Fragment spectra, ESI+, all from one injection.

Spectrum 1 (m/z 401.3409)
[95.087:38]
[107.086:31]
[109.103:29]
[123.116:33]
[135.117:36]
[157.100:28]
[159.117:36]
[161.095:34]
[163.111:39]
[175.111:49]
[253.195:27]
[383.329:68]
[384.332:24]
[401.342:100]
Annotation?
C27H45O2+; most likely C27H44O2 as [M+H]+. No structure assigned. Retention 541 s.
Peak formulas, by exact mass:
- 401.342 precursor
- 383.329 C27H43O+ loss of H2O
- 175.111 C12H15O+
- 163.111 C11H15O+
- 161.095 C11H13O+
- 159.117 C12H15+
- 157.100 C12H13+
- 135.117 C10H15+
- 123.116 C9H15+
- 107.086 C8H11+
Structure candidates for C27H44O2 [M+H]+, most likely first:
- 7-Oxocholesterol, CC(C)CCCC(C)C1CCC2C3C(=O)C=C4CC(O)CCC4(C)C3CCC12C (30%)
- alfacalcidol, C=C1C(=CC=C2CCCC3(C)C2CCC3C(C)CCCC(C)C)CC(O)CC1O (14%)
- CC(C)CCCC(C)C1CCC2C3CCC4CC(=O)C(=O)CC4(C)C3CCC12C (13%)
- 5alpha-Cholestane-3,6-dione, CC(C)CCCC(C)C1CCC2C3CC(=O)C4CC(=O)CCC4(C)C3CCC12C (9%)
- not listed (34%)

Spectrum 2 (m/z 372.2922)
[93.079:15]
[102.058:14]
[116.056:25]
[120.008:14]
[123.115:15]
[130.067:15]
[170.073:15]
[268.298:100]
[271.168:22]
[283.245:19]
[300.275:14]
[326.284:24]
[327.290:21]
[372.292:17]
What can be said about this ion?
Unassigned. Retention 493 s.

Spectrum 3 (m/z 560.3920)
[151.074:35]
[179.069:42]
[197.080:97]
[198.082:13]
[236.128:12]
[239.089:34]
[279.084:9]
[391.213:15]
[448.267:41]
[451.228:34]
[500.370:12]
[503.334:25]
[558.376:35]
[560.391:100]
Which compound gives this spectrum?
Best ion formula, uncertain: C31H55NNaO6+. Retention 547 s.
Peak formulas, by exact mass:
- 560.391 precursor
- 503.334 C28H48NaO6+ loss of C3H7N
- 448.267 C23H39NNaO6+ loss of C8H16
- 236.128 C13H18NO3+
- 197.080 C10H13O4+
- 179.069 C10H11O3+
- 151.074 C9H11O2+

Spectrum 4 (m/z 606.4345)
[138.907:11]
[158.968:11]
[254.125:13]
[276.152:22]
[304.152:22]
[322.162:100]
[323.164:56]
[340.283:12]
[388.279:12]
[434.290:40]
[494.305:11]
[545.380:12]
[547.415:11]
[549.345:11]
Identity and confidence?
Not annotated. Retention 574 s.

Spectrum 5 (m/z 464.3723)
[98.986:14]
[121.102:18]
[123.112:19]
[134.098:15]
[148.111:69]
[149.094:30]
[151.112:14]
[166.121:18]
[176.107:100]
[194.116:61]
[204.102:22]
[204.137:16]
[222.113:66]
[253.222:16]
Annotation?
Ranked ion formulas (unconfirmed): C28H50NO4+, score 0.61. The first would be C28H49NO4 as [M+H]+. If C28H50NO4+: fragment formulas: 222.113 C12H16NO3+, 204.137 C13H18NO+, 204.102 C12H14NO2+, 194.116 C11H16NO2+, 176.107 C11H14NO+, 166.121 C10H16NO+, 149.094 C10H13O+, 148.111 C10H14N+. Retention 565 s.

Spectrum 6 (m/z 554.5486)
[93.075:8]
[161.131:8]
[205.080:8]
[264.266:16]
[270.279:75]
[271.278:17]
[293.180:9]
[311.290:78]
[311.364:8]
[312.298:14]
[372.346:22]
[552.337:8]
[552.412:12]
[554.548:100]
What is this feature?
Best ion formula, uncertain: C35H72NO3+. Retention 595 s.

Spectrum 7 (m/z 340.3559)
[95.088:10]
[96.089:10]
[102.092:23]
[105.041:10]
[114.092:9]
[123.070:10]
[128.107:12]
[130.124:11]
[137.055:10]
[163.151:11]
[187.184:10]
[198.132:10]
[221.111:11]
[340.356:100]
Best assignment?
Small ions: 102.092 C5H12NO+. Retention 607 s.

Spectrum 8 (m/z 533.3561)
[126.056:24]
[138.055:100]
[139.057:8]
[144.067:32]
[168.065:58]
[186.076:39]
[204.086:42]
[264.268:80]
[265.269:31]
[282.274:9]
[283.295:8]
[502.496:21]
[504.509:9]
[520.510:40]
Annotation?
Best ion formula, uncertain: C30H49N2O6+. Retention 554 s.
Peak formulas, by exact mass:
- 264.268 C18H34N+
- 204.086 C8H14NO5+
- 186.076 C8H12NO4+
- 168.065 C8H10NO3+
- 144.067 C9H8N2+•
- 138.055 C7H8NO2+

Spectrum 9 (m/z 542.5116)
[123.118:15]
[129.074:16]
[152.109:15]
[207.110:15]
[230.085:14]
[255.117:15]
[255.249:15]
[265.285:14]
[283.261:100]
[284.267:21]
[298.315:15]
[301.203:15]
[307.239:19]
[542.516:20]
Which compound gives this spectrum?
Best ion formula, uncertain: C33H68NO4+. Some main peaks are unassigned, so the spectrum may be mixed. Retention 576 s.

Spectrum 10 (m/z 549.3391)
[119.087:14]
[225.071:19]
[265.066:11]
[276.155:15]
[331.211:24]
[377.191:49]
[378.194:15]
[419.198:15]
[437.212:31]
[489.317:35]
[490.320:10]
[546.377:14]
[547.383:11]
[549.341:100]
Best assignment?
Losses from the precursor: C2H4O2 to 489.317. Retention 508 s.

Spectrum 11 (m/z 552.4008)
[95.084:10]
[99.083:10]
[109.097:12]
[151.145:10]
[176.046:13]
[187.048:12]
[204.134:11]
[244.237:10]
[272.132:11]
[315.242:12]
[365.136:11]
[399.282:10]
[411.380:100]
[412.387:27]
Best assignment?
Best ion formula, uncertain: C28H59NO7P+. Class: Glycerophospholipids. Retention 522 s.
Peak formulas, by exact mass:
- 411.380 C26H51O3+ loss of C2H8NO4P
- 176.046 C6H11NO3P+

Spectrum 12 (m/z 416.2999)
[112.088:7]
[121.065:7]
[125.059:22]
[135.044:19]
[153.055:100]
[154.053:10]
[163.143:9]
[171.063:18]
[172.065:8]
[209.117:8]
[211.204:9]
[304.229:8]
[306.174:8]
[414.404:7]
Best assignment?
Small ions: 163.143 C7H19N2O2+, 153.055 C8H9O3+, 121.065 C8H9O+. Retention 493 s.

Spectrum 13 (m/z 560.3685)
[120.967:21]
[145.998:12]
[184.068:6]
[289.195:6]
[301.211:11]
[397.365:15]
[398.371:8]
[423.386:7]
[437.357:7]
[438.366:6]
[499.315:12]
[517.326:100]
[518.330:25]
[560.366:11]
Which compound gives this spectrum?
A weak lead: LPE 22:0, C27H56NO7P, [M+Na]+. Another ion of the same compound would help confirm this. Retention 506 s.
Peak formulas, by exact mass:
- 560.366 precursor
- 517.326 C25H51NaO7P+ loss of C2H5N
- 499.315 C25H49NaO6P+ loss of C2H7NO
- 437.357 C25H50NaO4+ loss of C2H6NO3P
- 397.365 C25H49O3+ loss of C2H7NNaO4P
- 289.195 C22H25+
- 145.998 C2H6NNaO3P+

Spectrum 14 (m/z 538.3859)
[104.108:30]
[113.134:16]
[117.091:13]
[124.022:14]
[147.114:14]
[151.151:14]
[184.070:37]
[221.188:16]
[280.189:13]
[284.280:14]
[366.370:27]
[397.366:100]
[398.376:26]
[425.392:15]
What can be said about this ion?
Best ion formula, uncertain: C27H57NO7P+. This scan alone may not settle the call. Retention 501 s.

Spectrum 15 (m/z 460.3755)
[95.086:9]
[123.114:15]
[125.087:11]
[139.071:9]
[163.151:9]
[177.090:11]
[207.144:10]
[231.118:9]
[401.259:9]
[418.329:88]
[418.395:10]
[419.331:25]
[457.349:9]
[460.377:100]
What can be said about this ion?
Best ion formula, uncertain: C29H50NO3+. Retention 569 s.

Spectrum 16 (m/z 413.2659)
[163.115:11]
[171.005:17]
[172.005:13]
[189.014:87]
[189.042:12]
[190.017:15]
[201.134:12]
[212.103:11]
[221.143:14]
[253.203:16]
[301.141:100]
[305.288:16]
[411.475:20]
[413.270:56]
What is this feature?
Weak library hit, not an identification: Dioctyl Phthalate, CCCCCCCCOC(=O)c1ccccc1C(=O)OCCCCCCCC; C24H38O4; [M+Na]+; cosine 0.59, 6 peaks. Retention 558 s.

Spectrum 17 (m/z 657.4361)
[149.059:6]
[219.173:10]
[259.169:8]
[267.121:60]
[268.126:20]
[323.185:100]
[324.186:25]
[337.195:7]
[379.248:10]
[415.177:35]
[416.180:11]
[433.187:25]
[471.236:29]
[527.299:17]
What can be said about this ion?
Tentatively CC(C)(C)c1cc(CCC(=O)OCC(CO)(CO)COC(=O)CCc2cc(C(C)(C)C)c(O)c(C(C)(C)C)c2)cc(C(C)(C)C)c1O (C39H60O8, [M+H]+). Class: Benzene and substituted derivatives. Retention 490 s.
Peak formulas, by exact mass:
- 527.299 C31H43O7+ loss of C8H18O
- 471.236 C27H35O7+ loss of C12H26O
- 433.187 C23H29O8+
- 379.248 C22H35O5+
- 337.195 C26H25+
- 323.185 C18H27O5+
- 267.121 C14H19O5+
- 259.169 C17H23O2+
- 219.173 C15H23O+
- 149.059 C9H9O2+
Structure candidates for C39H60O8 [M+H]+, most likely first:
- CC(C)(C)c1cc(CCC(=O)OCC(CO)(CO)COC(=O)CCc2cc(C(C)(C)C)c(O)c(C(C)(C)C)c2)cc(C(C)(C)C)c1O (62%)
- CC(C)(C)c1cc(CCC(=O)OCC(C)(COC(=O)CCc2cc(C(C)(C)C)c(O)c(C(C)(C)C)c2)C(O)O)cc(C(C)(C)C)c1O (7%)
- not listed (31%)

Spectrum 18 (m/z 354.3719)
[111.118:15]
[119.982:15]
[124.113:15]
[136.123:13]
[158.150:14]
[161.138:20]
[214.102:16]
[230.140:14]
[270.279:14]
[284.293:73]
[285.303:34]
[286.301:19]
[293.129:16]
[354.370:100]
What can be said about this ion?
Best ion formula, uncertain: C23H48NO+. Retention 584 s.

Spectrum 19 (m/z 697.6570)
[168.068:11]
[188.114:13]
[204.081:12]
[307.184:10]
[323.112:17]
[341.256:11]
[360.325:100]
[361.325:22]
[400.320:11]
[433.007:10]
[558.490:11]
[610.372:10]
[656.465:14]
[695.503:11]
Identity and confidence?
Best ion formula, uncertain: C44H86N2NaO2+. Another ion of the same compound would help confirm this. Retention 568 s.

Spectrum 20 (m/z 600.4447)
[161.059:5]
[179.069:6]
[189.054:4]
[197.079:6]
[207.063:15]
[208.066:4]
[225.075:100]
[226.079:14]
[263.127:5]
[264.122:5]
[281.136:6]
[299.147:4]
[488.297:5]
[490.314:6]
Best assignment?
C33H62NO8+; most likely C33H58O8 as [M+NH4]+. No structure assigned. Class: Carboxylic acids and derivatives. Retention 586 s.
Peak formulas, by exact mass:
- 299.147 C15H23O6+
- 281.136 C15H21O5+
- 264.122 C14H18NO4+
- 263.127 C15H19O4+
- 225.075 C11H13O5+
- 207.063 C11H11O4+
- 189.054 C11H9O3+
- 179.069 C10H11O3+
- 161.059 C10H9O2+

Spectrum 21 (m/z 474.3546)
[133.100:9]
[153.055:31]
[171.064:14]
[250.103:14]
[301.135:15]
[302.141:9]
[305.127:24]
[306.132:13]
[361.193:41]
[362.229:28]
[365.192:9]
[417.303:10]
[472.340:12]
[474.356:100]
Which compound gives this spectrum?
Best ion formula, uncertain: C29H48NO4+. Retention 557 s.

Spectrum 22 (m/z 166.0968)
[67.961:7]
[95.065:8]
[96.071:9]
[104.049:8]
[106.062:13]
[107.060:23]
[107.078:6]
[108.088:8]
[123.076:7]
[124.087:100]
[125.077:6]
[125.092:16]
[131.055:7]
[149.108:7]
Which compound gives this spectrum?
C8H12N3O+; most likely C8H11N3O as [M+H]+. No structure assigned. Retention 595 s.
Peak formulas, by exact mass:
- 124.087 C6H10N3+ loss of C2H2O
- 107.060 C6H7N2+ loss of C2H5NO
- 104.049 C7H6N+ loss of CH6N2O
Structure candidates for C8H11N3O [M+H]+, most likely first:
- CC(=O)Nc1cc(C)cc(N)n1 (in silico) (4%)
- CC(=O)Nc1ccc(C)c(N)n1 (in silico) (3%)
- CC(=O)Nc1nc(N)ccc1C (in silico) (3%)
- not listed (90%)

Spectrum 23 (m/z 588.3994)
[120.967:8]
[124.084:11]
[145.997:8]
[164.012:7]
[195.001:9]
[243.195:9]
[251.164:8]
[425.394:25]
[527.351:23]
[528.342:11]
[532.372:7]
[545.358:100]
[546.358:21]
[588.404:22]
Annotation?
A weak lead: LPE 24:0, C29H60NO7P, [M+Na]+. Retention 566 s.
Peak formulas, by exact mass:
- 588.404 precursor
- 545.358 C27H55NaO7P+ loss of C2H5N
- 528.342 C26H52NNaO6P+ loss of C3H8O
- 251.164 C15H23O3+
- 243.195 C14H27O3+
- 195.001 C3H9NaO6P+
- 145.997 C2H6NNaO3P+
- 120.967 C2H2O4P+

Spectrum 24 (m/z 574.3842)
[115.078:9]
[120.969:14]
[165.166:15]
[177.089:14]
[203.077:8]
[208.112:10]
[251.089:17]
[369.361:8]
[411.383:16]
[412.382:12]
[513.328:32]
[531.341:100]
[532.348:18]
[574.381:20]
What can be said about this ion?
A weak lead: PE 25:1, C30H58NO8P, [M+H-H2O]+. Retention 532 s.
Peak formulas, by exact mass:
- 574.381 precursor
- 531.341 C28H52O7P+ loss of C2H5N
- 513.328 C28H50O6P+ loss of C2H7NO
- 411.383 C26H51O3+ loss of C4H6NO4P
- 208.112 C15H14N+
- 177.089 C11H13O2+
- 120.969 C2H2O4P+

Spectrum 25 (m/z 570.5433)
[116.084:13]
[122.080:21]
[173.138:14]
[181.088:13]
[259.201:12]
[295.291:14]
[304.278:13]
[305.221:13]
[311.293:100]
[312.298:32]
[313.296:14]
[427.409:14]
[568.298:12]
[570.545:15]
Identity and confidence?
Small ions: 173.138 C7H17N4O+. Retention 601 s.

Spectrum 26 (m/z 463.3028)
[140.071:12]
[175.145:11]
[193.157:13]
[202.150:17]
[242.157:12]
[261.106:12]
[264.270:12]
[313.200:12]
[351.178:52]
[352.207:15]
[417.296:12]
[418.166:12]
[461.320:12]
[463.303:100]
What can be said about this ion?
Losses from the precursor: CH2O2 to 417.296. Small ions: 140.071 C7H10NO2+. Retention 509 s.

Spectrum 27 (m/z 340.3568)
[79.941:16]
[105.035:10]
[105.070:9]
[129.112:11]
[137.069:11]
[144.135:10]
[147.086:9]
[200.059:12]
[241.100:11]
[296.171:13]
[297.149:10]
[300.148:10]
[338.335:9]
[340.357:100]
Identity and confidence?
Best ion formula, uncertain: C22H46NO+. This scan alone may not settle the call. Retention 580 s.

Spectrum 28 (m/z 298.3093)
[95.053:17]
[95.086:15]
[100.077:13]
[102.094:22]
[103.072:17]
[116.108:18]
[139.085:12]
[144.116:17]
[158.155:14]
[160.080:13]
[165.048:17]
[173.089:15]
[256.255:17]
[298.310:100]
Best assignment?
Best ion formula, uncertain: C19H40NO+. Some main peaks are unassigned, so the spectrum may be mixed. Retention 533 s.

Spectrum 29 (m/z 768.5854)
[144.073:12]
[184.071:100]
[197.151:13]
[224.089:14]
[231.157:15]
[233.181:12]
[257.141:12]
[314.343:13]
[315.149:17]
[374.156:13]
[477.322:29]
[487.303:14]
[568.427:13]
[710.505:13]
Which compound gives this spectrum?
Best ion formula, uncertain: C44H83NO7P+. Retention 552 s.

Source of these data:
Organism or sample type: Homo sapiens
Instrument: maXis
Material: cystic fibrosis sputum
Treatment: culture in medium at set pH
Clinical group: cystic fibrosis
Dose: pH 5
Project: WinCF pH Experiment Dec 2015
Accession: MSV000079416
